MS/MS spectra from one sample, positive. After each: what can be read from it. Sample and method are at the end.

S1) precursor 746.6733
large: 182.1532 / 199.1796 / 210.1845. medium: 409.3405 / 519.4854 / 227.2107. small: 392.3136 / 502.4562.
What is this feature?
Ranked ion formulas (unconfirmed): C46H88N3O4+ (90% of fragment height). Elutes at 11.6 min.

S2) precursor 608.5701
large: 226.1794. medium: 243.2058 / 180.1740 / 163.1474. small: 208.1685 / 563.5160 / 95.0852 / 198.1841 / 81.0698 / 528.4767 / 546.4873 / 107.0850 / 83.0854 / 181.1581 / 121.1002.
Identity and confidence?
Ranked ion formulas (unconfirmed): C37H74N3O3+ (88% of fragment height). If right, neutral C37H73N3O3, [M+H]+. Under C37H74N3O3+: assigned ions: 243.2058 C13H27N2O2+, 226.1794 C13H24NO2+, 208.1685 C13H22NO+, 180.1740 C12H22N+, 163.1474 C12H19+. Elutes at 11.7 min.

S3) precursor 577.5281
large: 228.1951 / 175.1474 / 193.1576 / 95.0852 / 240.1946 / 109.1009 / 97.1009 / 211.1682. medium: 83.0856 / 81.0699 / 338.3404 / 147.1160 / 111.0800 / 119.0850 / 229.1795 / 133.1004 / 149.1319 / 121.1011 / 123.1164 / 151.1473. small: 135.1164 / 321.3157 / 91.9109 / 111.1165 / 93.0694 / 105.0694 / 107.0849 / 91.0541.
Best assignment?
Ranked ion formulas (unconfirmed): C36H69N2O3+ (100% of fragment height). If right, neutral C36H68N2O3, [M+H]+. Under C36H69N2O3+: peaks explained: 338.3404 C22H44NO+, 240.1946 C14H26NO2+, 229.1795 C13H25O3+, 228.1951 C13H26NO2+, 211.1682 C13H23O2+, 193.1576 C13H21O+, 175.1474 C13H19+, 151.1473 C11H19+, 149.1319 C11H17+, 147.1160 C11H15+, 135.1164 C10H15+, 133.1004 C10H13+, 123.1164 C9H15+, 121.1011 C9H13+, 119.0850 C9H11+, 111.1165 C8H15+, 111.0800 C7H11O+, 109.1009 C8H13+, 107.0849 C8H11+, 105.0694 C8H9+, 97.1009 C7H13+, 95.0852 C7H11+, 93.0694 C7H9+, 91.0541 C7H7+, 83.0856 C6H11+, 81.0699 C6H9+. Elutes at 11.8 min.

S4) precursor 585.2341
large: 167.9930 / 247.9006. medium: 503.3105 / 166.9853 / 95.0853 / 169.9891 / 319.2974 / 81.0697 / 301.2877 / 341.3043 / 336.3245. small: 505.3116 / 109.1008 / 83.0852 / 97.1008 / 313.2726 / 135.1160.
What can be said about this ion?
By mass alone: 95.0853 C7H11+, 81.0697 C6H9+. Elutes at 11.8 min.

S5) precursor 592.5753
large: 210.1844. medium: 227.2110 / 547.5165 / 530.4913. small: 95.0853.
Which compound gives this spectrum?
Mass differences fit C2H7N to 547.5165. Ranked ion formulas (unconfirmed): C37H74N3O2+ (89% of fragment height). Elutes at 11.8 min.

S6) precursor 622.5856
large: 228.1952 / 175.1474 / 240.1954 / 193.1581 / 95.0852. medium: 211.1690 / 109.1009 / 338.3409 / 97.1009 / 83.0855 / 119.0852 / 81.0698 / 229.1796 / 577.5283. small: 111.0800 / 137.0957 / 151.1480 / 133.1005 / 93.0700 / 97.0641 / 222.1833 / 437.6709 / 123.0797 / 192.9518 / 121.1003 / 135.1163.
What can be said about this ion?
By mass alone: 119.0852 C9H11+, 109.1009 C8H13+, 97.1009 C7H13+, 95.0852 C7H11+, 83.0855 C6H11+, 81.0698 C6H9+. Elutes at 11.8 min.

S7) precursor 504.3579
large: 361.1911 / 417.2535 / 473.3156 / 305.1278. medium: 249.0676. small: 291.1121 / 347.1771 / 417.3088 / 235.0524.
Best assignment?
Mass differences fit CH5N to 473.3156. Ranked ion formulas (unconfirmed): C30H51NO3P+ (90% of fragment height). Elutes at 11.9 min.

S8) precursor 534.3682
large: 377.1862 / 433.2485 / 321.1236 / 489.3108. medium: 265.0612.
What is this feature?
Mass differences fit C2H7N to 489.3108. Ranked ion formulas (unconfirmed): C31H53NO4P+ (100% of fragment height). Elutes at 11.9 min.

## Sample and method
Source given for the study: environmental samples
MS platform: Q Exactive
Preparation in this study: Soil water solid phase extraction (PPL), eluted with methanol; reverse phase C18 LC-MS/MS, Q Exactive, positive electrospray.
Material: soil dissolved organic matter
Method: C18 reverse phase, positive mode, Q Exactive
Extract: solid phase extraction (PPL), methanol
Title: Soil DOM
